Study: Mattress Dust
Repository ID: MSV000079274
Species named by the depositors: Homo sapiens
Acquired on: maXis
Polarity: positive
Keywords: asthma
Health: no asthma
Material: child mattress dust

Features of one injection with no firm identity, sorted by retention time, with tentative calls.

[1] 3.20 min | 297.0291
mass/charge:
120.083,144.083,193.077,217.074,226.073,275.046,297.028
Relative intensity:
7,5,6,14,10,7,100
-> [M+Na]+ of C13H10N2O3S, probably Ensulizole, O=S(=O)(O)c1ccc2nc(-c3ccccc3)[nH]c2c1. Likely class: Benzimidazoles. A better scan would help confirm this.
Chance of each structure for C13H10N2O3S [M+Na]+: Ensulizole, O=S(=O)(O)c1ccc2nc(-c3ccccc3)[nH]c2c1: 0.81 | none of these: 0.19
Assigned peaks: 193.077: C13H9N2+ from *c1ccc2nc(-c3ccccc3)[nH]c2c1 | 217.074: C13H10N2Na+ (SO3 lost) | 297.028: precursor

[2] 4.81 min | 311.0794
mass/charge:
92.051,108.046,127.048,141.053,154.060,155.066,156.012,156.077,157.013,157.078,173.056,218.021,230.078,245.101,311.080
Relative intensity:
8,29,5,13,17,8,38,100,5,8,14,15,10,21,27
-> [M+H]+ of C12H14N4O4S, probably Sulfadimethoxine, COc1cc(NS(=O)(=O)c2ccc(N)cc2)nc(OC)n1. Likely class: Benzene and substituted derivatives.
Chance of each structure for C12H14N4O4S [M+H]+: Sulfadimethoxine, COc1cc(NS(=O)(=O)c2ccc(N)cc2)nc(OC)n1: 0.78 | sulphamoprine, COc1cc(OC)nc(NS(=O)(=O)c2ccc(N)cc2)n1: 0.09 | Sulfadoxine, COc1ncnc(NS(=O)(=O)c2ccc(N)cc2)c1OC: 0.05 | none of these: 0.08
Assigned peaks: 108.046: C6H6NO+ | 154.060: C6H8N3O2+ from *Nc1cc(OC)nc(OC)n1 | 156.012: C6H6NO2S+ from *S(=O)(=O)c1ccc(N)cc1 | 156.077: C6H10N3O2+ from *Nc1cc(OC)nc(OC)n1 | 173.056: C6H9N2O4+ | 245.101: C12H13N4O2+ (H2O2S lost) | 311.080: precursor

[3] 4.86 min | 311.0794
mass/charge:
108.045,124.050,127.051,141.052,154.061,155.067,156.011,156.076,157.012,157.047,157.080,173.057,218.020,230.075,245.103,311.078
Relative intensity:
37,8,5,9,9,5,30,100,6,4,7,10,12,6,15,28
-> [M+H]+ of C12H14N4O4S, probably Sulfadimethoxine, COc1cc(NS(=O)(=O)c2ccc(N)cc2)nc(OC)n1. Likely class: Benzene and substituted derivatives.
Chance of each structure for C12H14N4O4S [M+H]+: Sulfadimethoxine, COc1cc(NS(=O)(=O)c2ccc(N)cc2)nc(OC)n1: 0.78 | sulphamoprine, COc1cc(OC)nc(NS(=O)(=O)c2ccc(N)cc2)n1: 0.09 | Sulfadoxine, COc1ncnc(NS(=O)(=O)c2ccc(N)cc2)c1OC: 0.05 | none of these: 0.08
Assigned peaks: 108.045: C6H6NO+ | 124.050: C5H6N3O+ | 127.051: C5H7N2O2+ | 154.061: C6H8N3O2+ from *Nc1cc(OC)nc(OC)n1 | 156.011: C6H6NO2S+ from *S(=O)(=O)c1ccc(N)cc1 | 156.076: C6H10N3O2+ from *Nc1cc(OC)nc(OC)n1 | 173.057: C6H9N2O4+ | 245.103: C12H13N4O2+ (H2O2S lost) | 311.078: precursor

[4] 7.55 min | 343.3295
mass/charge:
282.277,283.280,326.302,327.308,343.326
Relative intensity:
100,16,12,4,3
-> Likely formula C20H42N2O2 ([M+H]+, ion C20H43N2O2+).
Chance of each structure for C20H42N2O2 [M+H]+: N-[2-(2-hydroxyethylamino)ethyl]hexadecanamide, CCCCCCCCCCCCCCCC(=O)NCCNCCO: 0.30 | CCCCCCCCCCCCCCCC(=O)N(CCN)CCO (in silico): 0.09 | none of these: 0.61
Assigned peaks: 282.277: C18H36NO+ (C2H7NO lost) | 326.302: C20H40NO2+ (NH3 lost)

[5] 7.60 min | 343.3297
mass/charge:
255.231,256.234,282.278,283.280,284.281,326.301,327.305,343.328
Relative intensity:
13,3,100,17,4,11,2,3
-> Likely formula C20H42N2O2 ([M+H]+, ion C20H43N2O2+).
Chance of each structure for C20H42N2O2 [M+H]+: N-[2-(2-hydroxyethylamino)ethyl]hexadecanamide, CCCCCCCCCCCCCCCC(=O)NCCNCCO: 0.30 | CCCCCCCCCCCCCCCC(=O)N(CCN)CCO (in silico): 0.09 | none of these: 0.61
Assigned peaks: 255.231: C16H31O2+ (C4H12N2 lost) | 282.278: C18H36NO+ (C2H7NO lost) | 343.328: precursor

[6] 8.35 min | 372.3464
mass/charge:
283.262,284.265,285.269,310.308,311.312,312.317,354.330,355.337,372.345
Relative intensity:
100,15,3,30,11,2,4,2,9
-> Likely formula C22H45NO3 ([M+H]+, ion C22H46NO3+).
Chance of each structure for C22H46NO3 [M]+: 2-hexadecanoyloxyethyl-(2-hydroxyethyl)-dimethylazanium, CCCCCCCCCCCCCCCC(=O)OCC[N+](C)(C)CCO: 0.11 | none of these: 0.89
Assigned peaks: 283.262: C18H35O2+ (C4H11NO lost) | 310.308: C20H40NO+ (C2H6O2 lost) | 372.345: precursor

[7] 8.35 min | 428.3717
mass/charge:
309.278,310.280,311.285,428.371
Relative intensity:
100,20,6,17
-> [M]+ of C25H50NO4; a weak lead is CCCCCCCCC=CCCCCCCCC(=O)OCC[N+](C)(CCO)CCO or something close to it.
Chance of each structure for C25H50NO4 [M]+: CCCCCCCCC=CCCCCCCCC(=O)OCC[N+](C)(CCO)CCO: 0.59 | none of these: 0.41
Assigned peaks: 309.278: C20H37O2+ | 428.371: precursor

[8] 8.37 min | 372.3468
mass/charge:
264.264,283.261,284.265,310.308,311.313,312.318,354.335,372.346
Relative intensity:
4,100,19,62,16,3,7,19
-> Likely formula C22H45NO3 ([M+H]+, ion C22H46NO3+).
Chance of each structure for C22H46NO3 [M]+: 2-hexadecanoyloxyethyl-(2-hydroxyethyl)-dimethylazanium, CCCCCCCCCCCCCCCC(=O)OCC[N+](C)(C)CCO: 0.11 | none of these: 0.89
Assigned peaks: 283.261: C18H35O2+ (C4H11NO lost) | 310.308: C20H40NO+ (C2H6O2 lost) | 354.335: C22H44NO2+ (H2O lost) | 372.346: precursor

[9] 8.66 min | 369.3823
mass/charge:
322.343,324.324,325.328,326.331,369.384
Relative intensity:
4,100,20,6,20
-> [M+H]+ of C23H48N2O; probably Stearamidopropyl dimethylamine, CCCCCCCCCCCCCCCCCC(=O)NCCCN(C)C or a near isomer.
Chance of each structure for C23H48N2O [M+H]+: Stearamidopropyl dimethylamine, CCCCCCCCCCCCCCCCCC(=O)NCCCN(C)C: 0.80 | none of these: 0.20
Assigned peaks: 322.343: C22H44N+ (CH5NO lost) | 324.324: C21H42NO+ (C2H7N lost) | 369.384: precursor

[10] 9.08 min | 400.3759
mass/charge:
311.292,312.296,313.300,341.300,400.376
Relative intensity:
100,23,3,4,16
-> [M]+ of C24H50NO3; a weak lead is 2-hydroxyethyl-dimethyl-(2-octadecanoyloxyethyl)azanium, CCCCCCCCCCCCCCCCCC(=O)OCC[N+](C)(C)CCO or something close to it.
Chance of each structure for C24H50NO3 [M]+: 2-hydroxyethyl-dimethyl-(2-octadecanoyloxyethyl)azanium, CCCCCCCCCCCCCCCCCC(=O)OCC[N+](C)(C)CCO: 0.59 | none of these: 0.41
Assigned peaks: 311.292: C20H39O2+ (C4H11NO lost) | 400.376: precursor

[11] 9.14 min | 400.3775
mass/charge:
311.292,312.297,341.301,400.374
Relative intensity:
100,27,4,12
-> [M]+ of C24H50NO3; a weak lead is 2-hydroxyethyl-dimethyl-(2-octadecanoyloxyethyl)azanium, CCCCCCCCCCCCCCCCCC(=O)OCC[N+](C)(C)CCO or something close to it.
Chance of each structure for C24H50NO3 [M]+: 2-hydroxyethyl-dimethyl-(2-octadecanoyloxyethyl)azanium, CCCCCCCCCCCCCCCCCC(=O)OCC[N+](C)(C)CCO: 0.59 | none of these: 0.41
Assigned peaks: 311.292: C20H39O2+ (C4H11NO lost) | 400.374: precursor

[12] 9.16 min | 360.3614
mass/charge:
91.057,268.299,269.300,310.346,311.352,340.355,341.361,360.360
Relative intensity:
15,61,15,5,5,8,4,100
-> [M]+ of C25H46N; a weak lead is Cetalkonium, CCCCCCCCCCCCCCCC[N+](C)(C)Cc1ccccc1 or something close to it. Likely class: Benzene and substituted derivatives. A better scan would help confirm this.
Chance of each structure for C25H46N [M]+: Cetalkonium, CCCCCCCCCCCCCCCC[N+](C)(C)Cc1ccccc1: 0.58 | benzyl-diethyl-tetradecylazanium, CCCCCCCCCCCCCC[N+](CC)(CC)Cc1ccccc1: 0.04 | benzyl-ethyl-methyl-pentadecylazanium, CCCCCCCCCCCCCCC[N+](C)(CC)Cc1ccccc1: 0.03 | benzyl(trihexyl)azanium, CCCCCC[N+](CCCCCC)(CCCCCC)Cc1ccccc1: 0.03 | none of these: 0.32
Assigned peaks: 268.299: C18H38N+ (C7H8 lost) | 310.346: C21H44N+ (C4H2 lost) | 360.360: precursor

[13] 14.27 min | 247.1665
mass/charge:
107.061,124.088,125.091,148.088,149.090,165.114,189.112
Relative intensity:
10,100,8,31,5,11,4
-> Ion formula probably C12H19N6+.
Assigned peaks: 107.061: C6H7N2+ | 124.088: C6H10N3+ | 148.088: C8H10N3+ (C4H9N3 lost) | 165.114: C8H13N4+ (C4H6N2 lost)

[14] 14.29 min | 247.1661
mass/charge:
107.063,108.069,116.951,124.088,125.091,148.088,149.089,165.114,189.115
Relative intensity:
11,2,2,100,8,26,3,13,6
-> Ion formula probably C12H19N6+.
Assigned peaks: 124.088: C6H10N3+ | 148.088: C8H10N3+ (C4H9N3 lost) | 165.114: C8H13N4+ (C4H6N2 lost) | 189.115: C10H13N4+ (C2H6N2 lost)
